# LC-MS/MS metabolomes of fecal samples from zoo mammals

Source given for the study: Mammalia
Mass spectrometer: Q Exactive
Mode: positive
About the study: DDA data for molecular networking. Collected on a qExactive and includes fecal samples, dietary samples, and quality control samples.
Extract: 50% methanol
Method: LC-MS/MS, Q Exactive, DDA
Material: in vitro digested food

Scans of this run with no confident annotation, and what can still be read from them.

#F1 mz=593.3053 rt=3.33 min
(70.0652, 0.16) = C4H8N+|(86.0963, 0.10) = C5H12N+
(120.0807, 0.09) = C8H10N+|(215.1393, 0.07) = C10H19N2O3+
(397.1794, 0.05) = C11H30KN6O7+|(478.2324, 0.09)
(480.2419, 0.05)|(494.2363, 0.30) = C21H37KN5O6+ (loss of C5H9NO)
(547.2918, 0.08)|(593.3036, 1.00) = C26H46KN6O7+ (precursor)
Result: Likely formula C26H46N6O7 ([M+K]+, ion C26H46KN6O7+). Class: Polypeptides. This ion alone may not settle the call. Confidence 0.85.

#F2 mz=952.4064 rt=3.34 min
(70.0652, 0.39) = C4H8N+|(120.0807, 0.96) = C8H10N+
(177.1022, 0.89) = C10H13N2O+|(205.0971, 0.75)
(217.1181, 1.00) = C9H17N2O4+|(300.1010, 0.46)
(304.0954, 0.39)|(310.1389, 0.29) = C14H20N3O5+
(334.1390, 0.41)|(415.1259, 0.31)
Result: Ion formula probably C41H62N9O15S+. Confidence 0.56.

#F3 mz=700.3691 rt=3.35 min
(70.0652, 0.26) = C4H8N+|(72.0809, 0.16) = C4H10N+
(86.0964, 0.04) = C5H12N+|(127.0866, 0.07) = C6H11N2O+
(155.0815, 0.24) = C7H11N2O2+|(247.1109, 1.00)
(248.1141, 0.04)|(252.1339, 0.04)
(304.1323, 0.34)|(401.1849, 0.35)
Result: Likely formula C31H53N7O9S ([M+H]+, ion C31H54N7O9S+). Confidence 0.74.
Possible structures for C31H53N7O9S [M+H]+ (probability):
  CSCCC(NC(=O)C1CCCN1C(=O)CNC(=O)C1CCCN1C(=O)C(NC(=O)C(NC(=O)C(N)C(C)C)C(C)O)C(C)C)C(=O)O (in silico) 0.16
  something else 0.84

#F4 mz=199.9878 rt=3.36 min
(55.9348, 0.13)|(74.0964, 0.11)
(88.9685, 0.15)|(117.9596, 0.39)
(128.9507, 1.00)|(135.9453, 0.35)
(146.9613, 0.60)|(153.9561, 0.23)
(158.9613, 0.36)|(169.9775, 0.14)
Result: Reads as inorganic or metal-containing ion. Confidence 0.80.

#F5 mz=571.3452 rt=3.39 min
(70.0652, 0.88) = C4H8N+|(72.0808, 0.07) = C4H10N+
(86.0964, 0.49) = C5H12N+|(155.0815, 0.42) = C7H11N2O2+
(169.0968, 0.05) = C8H13N2O2+|(175.1075, 0.05) = C7H15N2O3+
(187.1077, 0.05) = C8H15N2O3+|(272.1601, 1.00) = C12H22N3O4+
(273.1635, 0.06)|(282.1813, 0.04) = C14H24N3O3+
Result: Ion formula probably C26H47N6O8+. This ion alone may not settle the call. Confidence 0.87.

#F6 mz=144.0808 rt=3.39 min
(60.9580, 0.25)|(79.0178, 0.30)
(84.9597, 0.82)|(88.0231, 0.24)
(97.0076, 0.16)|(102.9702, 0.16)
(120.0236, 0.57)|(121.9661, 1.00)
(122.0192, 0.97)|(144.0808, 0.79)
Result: Ion formula probably C10H10N+. The call may need more than this one scan. Some main peaks are unassigned, so the spectrum may be mixed.

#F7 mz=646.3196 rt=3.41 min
(70.0653, 0.35) = C4H8N+|(72.0809, 0.37) = C4H10N+
(87.0553, 0.23) = C3H7N2O+|(115.0502, 0.18) = C4H7N2O2+
(132.0768, 1.00) = C4H10N3O2+|(159.0917, 0.28) = C10H11N2+
(174.0550, 0.43) = C10H8NO2+|(215.1389, 0.55) = C10H19N2O3+
(333.1190, 0.93)|(432.1875, 0.19) = C20H26N5O6+
Result: Ion formula probably C30H44N7O9+. This ion alone may not settle the call. Confidence 0.52.

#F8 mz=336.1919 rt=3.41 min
(75.0553, 0.10) = C2H7N2O+|(86.0964, 0.23) = C5H12N+
(120.0808, 0.29) = C8H10N+|(143.1179, 1.00) = C7H15N2O+
(144.1214, 0.03)|(166.0863, 0.18) = C9H12NO2+
(171.1126, 0.05) = C8H15N2O2+
Result: Tentatively Gly-Leu-Phe, CC(C)CC(NC(=O)CN)C(=O)NC(Cc1ccccc1)C(=O)O or a related isomer (C17H25N3O4, [M+H]+). Confidence 0.52.
Possible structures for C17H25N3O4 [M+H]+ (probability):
  Gly-Ile-Phe, CCC(C)C(NC(=O)CN)C(=O)NC(Cc1ccccc1)C(=O)O 0.22
  Gly-Leu-Phe, CC(C)CC(NC(=O)CN)C(=O)NC(Cc1ccccc1)C(=O)O 0.19
  something else 0.59

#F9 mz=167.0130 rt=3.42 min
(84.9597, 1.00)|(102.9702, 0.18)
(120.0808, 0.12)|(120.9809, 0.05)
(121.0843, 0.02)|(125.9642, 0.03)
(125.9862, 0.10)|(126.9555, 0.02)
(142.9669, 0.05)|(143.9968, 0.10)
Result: Reads as inorganic or metal-containing ion. Confidence 0.80.

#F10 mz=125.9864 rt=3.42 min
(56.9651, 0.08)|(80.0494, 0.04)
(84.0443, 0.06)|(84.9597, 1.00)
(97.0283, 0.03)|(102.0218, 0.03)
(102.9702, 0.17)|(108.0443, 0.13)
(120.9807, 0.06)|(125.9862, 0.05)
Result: Probably not a sample metabolite as such: calcium adduct ion, CaC3H4NO2+. Confidence 0.65.

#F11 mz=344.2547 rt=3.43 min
(70.0653, 0.10) = C4H8N+|(72.0809, 0.22) = C4H10N+
(86.0964, 1.00) = C5H12N+|(185.1648, 0.34) = C10H21N2O+
(199.1805, 0.29) = C11H23N2O+|(208.8833, 0.02)
(213.1596, 0.04) = C11H21N2O2+|(226.8934, 0.06)
(227.1757, 0.04) = C12H23N2O2+|(231.1695, 0.07) = C11H23N2O3+
Result: Tentatively Val-Leu-Ile, CCC(C)C(NC(=O)C(CC(C)C)NC(=O)C(N)C(C)C)C(=O)O or a related isomer (C17H33N3O4, [M+H]+). Class: Polypeptides. Confidence 0.51.

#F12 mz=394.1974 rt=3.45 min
(70.0652, 0.04)|(86.0964, 0.16) = C5H12N+
(120.0808, 1.00) = C8H10N+|(132.1019, 0.09) = C6H14NO2+
(191.1179, 0.07) = C11H15N2O+|(201.1233, 0.35) = C9H17N2O3+
(217.0970, 0.20) = C12H13N2O2+|(235.1076, 0.18) = C12H15N2O3+
(247.1289, 0.10) = C10H19N2O5+|(263.1027, 0.07) = C13H15N2O4+
Result: Likely formula C19H27N3O6 ([M+H]+, ion C19H28N3O6+). Class: Polypeptides. Confidence 1.00.
Possible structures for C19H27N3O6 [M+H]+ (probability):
  Phe-Asp-Ile, CCC(C)C(NC(=O)C(CC(=O)O)NC(=O)C(N)Cc1ccccc1)C(=O)O 0.19
  Phe-Asp-Leu, CC(C)CC(NC(=O)C(CC(=O)O)NC(=O)C(N)Cc1ccccc1)C(=O)O 0.13
  something else 0.68

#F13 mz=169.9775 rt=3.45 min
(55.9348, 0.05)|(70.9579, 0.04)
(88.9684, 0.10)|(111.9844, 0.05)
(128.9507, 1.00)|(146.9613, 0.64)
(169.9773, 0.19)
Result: Reads as inorganic or metal-containing ion. Confidence 0.80.

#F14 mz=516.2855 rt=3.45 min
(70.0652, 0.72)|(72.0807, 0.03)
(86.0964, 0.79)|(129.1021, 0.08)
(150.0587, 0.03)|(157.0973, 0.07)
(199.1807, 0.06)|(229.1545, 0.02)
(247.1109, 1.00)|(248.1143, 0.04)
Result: By mass alone: 157.0973 C7H13N2O2+, 129.1021 C6H13N2O+, 86.0964 C5H12N+, 70.0652 C4H8N+. Commonly read as 86.0964 (leucine or isoleucine immonium), 70.0652 (proline immonium), though other structures fit.

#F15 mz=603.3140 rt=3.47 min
(70.0652, 0.62) = C4H8N+|(86.0964, 1.00) = C5H12N+
(141.1022, 0.49) = C7H13N2O+|(144.0807, 0.50) = C10H10N+
(159.0917, 0.47) = C10H11N2+|(171.0916, 0.67) = C11H11N2+
(203.1024, 0.90) = C8H15N2O4+|(258.1599, 0.69) = C15H20N3O+
(300.1701, 0.46) = C17H22N3O2+|(301.1737, 0.57) = C12H23N5O4+•
Result: Likely formula C29H42N6O8 ([M+H]+, ion C29H43N6O8+). A better scan would help confirm this. Confidence 0.92.

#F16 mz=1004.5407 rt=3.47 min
(72.0808, 0.29) = C4H10N+|(86.0964, 0.23) = C5H12N+
(172.0716, 0.33) = C6H10N3O3+|(187.1440, 0.40) = C9H19N2O2+
(215.1389, 0.30) = C10H19N2O3+|(229.1545, 1.00) = C11H21N2O3+
(243.1452, 0.22) = C10H19N4O3+|(271.1396, 0.64)
(285.1552, 0.27)|(386.2032, 0.26)
Result: Ion formula probably C46H74N11O14+. Class: Polypeptides. Confidence 0.82.

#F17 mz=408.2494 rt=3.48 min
(86.0964, 0.60) = C5H12N+|(120.0807, 0.03)
(136.0757, 1.00) = C8H10NO+|(137.0793, 0.03)
(245.1856, 0.04) = C12H25N2O3+|(249.1596, 0.54) = C14H21N2O2+
(250.1632, 0.03)
Result: Tentatively Tyr-Leu-Ile, CCC(C)C(NC(=O)C(CC(C)C)NC(=O)C(N)Cc1ccc(O)cc1)C(=O)O or a related isomer (C21H33N3O5, [M+H]+). Confidence 0.52.
Possible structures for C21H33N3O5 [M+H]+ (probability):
  Tyr-Leu-Leu, CC(C)CC(NC(=O)C(CC(C)C)NC(=O)C(N)Cc1ccc(O)cc1)C(=O)O 0.04
  Tyr-Leu-Ile, CCC(C)C(NC(=O)C(CC(C)C)NC(=O)C(N)Cc1ccc(O)cc1)C(=O)O 0.04
  Neurotensin 11-13, CCC(C)C(NC(=O)C(N)Cc1ccc(O)cc1)C(=O)NC(CC(C)C)C(=O)O 0.03
  Leu-Tyr-Ile, CCC(C)C(NC(=O)C(Cc1ccc(O)cc1)NC(=O)C(N)CC(C)C)C(=O)O 0.03
  something else 0.86

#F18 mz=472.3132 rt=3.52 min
(70.0652, 0.11) = C4H8N+|(86.0964, 1.00) = C5H12N+
(132.1020, 0.22) = C6H14NO2+|(171.1130, 0.06) = C8H15N2O2+
(189.1234, 0.07) = C8H17N2O3+|(199.1804, 0.54) = C11H23N2O+
(227.1753, 0.14) = C12H23N2O2+|(228.1349, 0.09) = C10H18N3O3+
(246.1445, 0.07) = C10H20N3O4+
Result: Tentatively CC(C)CC(N)C(=O)NCC(=O)NCC(=O)NC(CC(C)C)C(=O)NC(CC(C)C)C(=O)O or a related isomer (C22H41N5O6, [M+H]+). Class: Polypeptides. Confidence 0.52.

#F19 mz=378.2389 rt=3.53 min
(70.0652, 0.05) = C4H8N+|(72.0808, 0.31) = C4H10N+
(86.0964, 1.00) = C5H12N+|(120.0808, 0.38) = C8H10N+
(166.0868, 0.03)|(185.1648, 0.56) = C10H21N2O+
(213.1596, 0.05) = C11H21N2O2+|(231.1703, 0.03)
(233.1647, 0.22) = C14H21N2O+|(279.1699, 0.03)
Result: Tentatively Val-Ile-Phe, CCC(C)C(NC(=O)C(N)C(C)C)C(=O)NC(Cc1ccccc1)C(=O)O or a related isomer (C20H31N3O4, [M+H]+). Class: Polypeptides. Confidence 0.52.
Possible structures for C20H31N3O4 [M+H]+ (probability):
  Val-Leu-Phe, CC(C)CC(NC(=O)C(N)C(C)C)C(=O)NC(Cc1ccccc1)C(=O)O 0.19
  Val-Ile-Phe, CCC(C)C(NC(=O)C(N)C(C)C)C(=O)NC(Cc1ccccc1)C(=O)O 0.08
  something else 0.73

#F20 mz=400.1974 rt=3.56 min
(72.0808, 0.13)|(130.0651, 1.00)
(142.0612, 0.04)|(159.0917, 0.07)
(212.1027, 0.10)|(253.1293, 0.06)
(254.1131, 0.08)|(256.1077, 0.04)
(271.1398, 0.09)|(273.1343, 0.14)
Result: By mass alone: 159.0917 C10H11N2+, 130.0651 C9H8N+, 72.0808 C4H10N+. Commonly read as 130.0651 (indole methylene), though other structures fit. Formula candidates: C20H26N5O4+ (score 0.35, explains 97%).

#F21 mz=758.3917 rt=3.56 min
(70.0652, 0.25) = C4H8N+|(86.0964, 0.56) = C5H12N+
(185.0920, 0.11) = C8H13N2O3+|(213.0868, 1.00) = C9H13N2O4+
(229.1180, 0.08) = C10H17N2O4+|(231.1700, 0.14) = C11H23N2O3+
(298.1395, 0.11) = C13H20N3O5+|(298.1760, 0.10) = C14H24N3O4+
(326.1706, 0.31) = C15H24N3O5+|(443.2500, 0.10)
Result: Likely formula C33H55N7O13 ([M+H]+, ion C33H56N7O13+). Confidence 0.77.

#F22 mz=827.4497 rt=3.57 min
(70.0653, 0.29) = C4H8N+|(86.0964, 1.00) = C5H12N+
(132.1019, 0.19) = C6H14NO2+|(157.1336, 0.21) = C8H17N2O+
(185.1284, 0.37) = C9H17N2O2+|(229.1545, 0.99) = C11H21N2O3+
(245.0763, 0.09) = C9H13N2O6+|(286.1396, 0.27) = C12H20N3O5+
(302.0971, 0.10) = C23H12N+|(373.1349, 0.12)
Result: Ion formula probably C37H63N8O13+. Confidence 0.56.

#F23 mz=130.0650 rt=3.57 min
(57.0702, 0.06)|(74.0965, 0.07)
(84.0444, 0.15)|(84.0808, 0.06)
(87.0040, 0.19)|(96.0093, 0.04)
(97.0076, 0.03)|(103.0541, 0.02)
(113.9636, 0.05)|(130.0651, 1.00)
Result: Ion formula C9H8N+; adduct and structure open. This ion alone may not settle the call.

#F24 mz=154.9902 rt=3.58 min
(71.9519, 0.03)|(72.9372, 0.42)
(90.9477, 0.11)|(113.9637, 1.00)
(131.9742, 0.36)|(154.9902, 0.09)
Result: Reads as inorganic or metal-containing ion. Confidence 0.80.

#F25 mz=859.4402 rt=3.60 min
(70.0652, 0.78) = C4H8N+|(86.0964, 0.45) = C5H12N+
(173.1284, 1.00) = C8H17N2O2+|(201.1232, 0.98) = C9H17N2O3+
(203.0660, 0.28) = C7H11N2O5+|(213.0868, 0.88) = C9H13N2O4+
(241.1908, 0.27) = C13H25N2O2+|(316.1500, 0.37) = C13H22N3O6+
(344.1813, 0.82) = C15H26N3O6+|(385.1713, 0.56)
Result: Likely formula C37H62N8O15 ([M+H]+, ion C37H63N8O15+). Confidence 0.87.

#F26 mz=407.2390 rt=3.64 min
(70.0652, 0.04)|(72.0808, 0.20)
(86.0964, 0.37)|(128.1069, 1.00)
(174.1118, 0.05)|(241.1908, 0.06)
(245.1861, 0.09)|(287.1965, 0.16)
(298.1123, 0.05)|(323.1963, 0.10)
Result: Formula candidates: C18H35N2O8+ (score 0.56, explains 84%). If C18H35N2O8+: peaks explained: 323.1963 C17H27N2O4+, 287.1965 C14H27N2O4+, 245.1861 C12H25N2O3+, 241.1908 C13H25N2O2+, 174.1118 C8H16NO3+, 128.1069 C7H14NO+, 86.0964 C5H12N+, 72.0808 C4H10N+, 70.0652 C4H8N+.

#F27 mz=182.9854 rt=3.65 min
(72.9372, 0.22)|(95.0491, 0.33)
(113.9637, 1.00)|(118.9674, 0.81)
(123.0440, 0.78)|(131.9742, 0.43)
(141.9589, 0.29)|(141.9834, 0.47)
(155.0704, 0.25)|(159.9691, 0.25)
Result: Probably not a sample metabolite as such: iron adduct ion, FeC5H7N2O2+. A better scan would help confirm this. Confidence 0.86.

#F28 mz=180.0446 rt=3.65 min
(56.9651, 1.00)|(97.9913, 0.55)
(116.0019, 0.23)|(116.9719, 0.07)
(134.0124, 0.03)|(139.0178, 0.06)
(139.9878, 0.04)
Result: Probably not a sample metabolite as such: calcium adduct ion, CaC6H10N3O+. Confidence 0.94.

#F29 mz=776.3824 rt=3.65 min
(70.0653, 0.33) = C4H8N+|(72.0808, 0.29) = C4H10N+
(130.0651, 0.51) = C9H8N+|(215.1389, 1.00) = C10H19N2O3+
(258.1122, 0.52) = C15H16NO3+|(273.1343, 0.58) = C14H17N4O2+
(297.1339, 0.36)|(301.1292, 0.57) = C15H17N4O3+
(315.1447, 0.37)|(343.1394, 0.80)
Result: Ion formula probably C36H54N7O12+. Confidence 0.52.

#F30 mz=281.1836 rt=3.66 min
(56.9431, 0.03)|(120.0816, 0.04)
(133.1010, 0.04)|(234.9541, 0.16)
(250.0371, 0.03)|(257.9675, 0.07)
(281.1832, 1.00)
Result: Ion formula C13H26N2NaO3+; adduct and structure open. This ion alone may not settle the call.

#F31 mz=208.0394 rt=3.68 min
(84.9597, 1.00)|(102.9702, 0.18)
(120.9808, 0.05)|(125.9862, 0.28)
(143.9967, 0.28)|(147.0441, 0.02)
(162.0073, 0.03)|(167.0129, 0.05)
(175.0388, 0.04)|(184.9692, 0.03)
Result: Probably not a sample metabolite as such: calcium adduct ion, CaC7H10N3O2+. Confidence 0.80.

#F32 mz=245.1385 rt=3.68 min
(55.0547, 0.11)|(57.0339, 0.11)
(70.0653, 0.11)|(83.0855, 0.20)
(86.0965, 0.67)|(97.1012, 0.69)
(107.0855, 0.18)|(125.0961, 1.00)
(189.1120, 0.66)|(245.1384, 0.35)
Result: Precursor loses C6H10O5 to 83.0855. By mass alone: 125.0961 C8H13O+, 107.0855 C8H11+, 97.1012 C7H13+, 86.0965 C5H12N+, 83.0855 C6H11+, 70.0653 C4H8N+, 57.0339 C3H5O+, 55.0547 C4H7+. Commonly read as 86.0965 (leucine or isoleucine immonium), though other structures fit.

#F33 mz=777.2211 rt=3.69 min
(70.0653, 0.10)|(130.0648, 0.04)
(175.0392, 0.05) = C10H7O3+|(207.0650, 0.92) = C11H11O4+
(229.0470, 0.17) = C11H10NaO4+|(329.0840, 0.16) = C12H18NaO9+
(331.1004, 0.09) = C12H20NaO9+|(347.0947, 0.08) = C12H20NaO10+
(553.1517, 1.00) = C23H30NaO14+|(554.1533, 0.05)
Result: Tentatively COc1cc(C=CC(=O)OC2OC(COC3OC(CO)C(O)C(O)C3O)C(OC(=O)C=Cc3cc(OC)c(O)c(OC)c3)C(O)C2O)cc(OC)c1O or a related isomer (C34H42O19, [M+Na]+). Class: Cinnamic acids and derivatives. Confidence 0.52.
Possible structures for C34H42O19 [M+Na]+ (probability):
  1,2-Disinapoylgentiobiose, COc1cc(C=CC(=O)OC2OC(COC3OC(CO)C(O)C(O)C3O)C(O)C(O)C2OC(=O)C=Cc2cc(OC)c(O)c(OC)c2)cc(OC)c1O 0.21
  Sibiricose A4, COc1cc(C=CC(=O)OC2C(CO)OC(OC3(CO)OC(CO)C(O)C3OC(=O)C=Cc3cc(OC)c(O)c(OC)c3)C(O)C2O)cc(OC)c1O 0.07
  COc1cc(C=CC(=O)OCC2OC(OCC3OC(OC(=O)C=Cc4cc(OC)c(O)c(OC)c4)C(O)C(O)C3O)C(O)C(O)C2O)cc(OC)c1O 0.06
  COc1cc(C=CC(=O)OC2OC(COC3OC(CO)C(O)C(O)C3O)C(OC(=O)C=Cc3cc(OC)c(O)c(OC)c3)C(O)C2O)cc(OC)c1O 0.04
  3',6-Disinapoylsucrose, COc1cc(C=CC(=O)OCC2OC(OC3(CO)OC(CO)C(O)C3OC(=O)C=Cc3cc(OC)c(O)c(OC)c3)C(O)C(O)C2O)cc(OC)c1O 0.04
  something else 0.58

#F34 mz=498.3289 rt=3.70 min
(70.0652, 0.55) = C4H8N+|(72.0808, 0.28) = C4H10N+
(86.0964, 0.37) = C5H12N+|(120.0807, 0.14) = C8H10N+
(128.1069, 0.40) = C7H14NO+|(143.1177, 0.09) = C7H15N2O+
(171.1128, 0.13) = C8H15N2O2+|(223.1074, 0.11) = C11H15N2O3+
(229.1543, 1.00) = C11H21N2O3+|(275.1750, 0.14) = C16H23N2O2+
Result: Tentatively CCC(C)C(N)C(=O)NC(C(=O)N1CCCC1C(=O)NC(C(=O)NC(C)C(=O)O)C(C)C)C(C)C or a related isomer (C24H43N5O6, [M+H]+). Class: Polypeptides. Confidence 0.50.
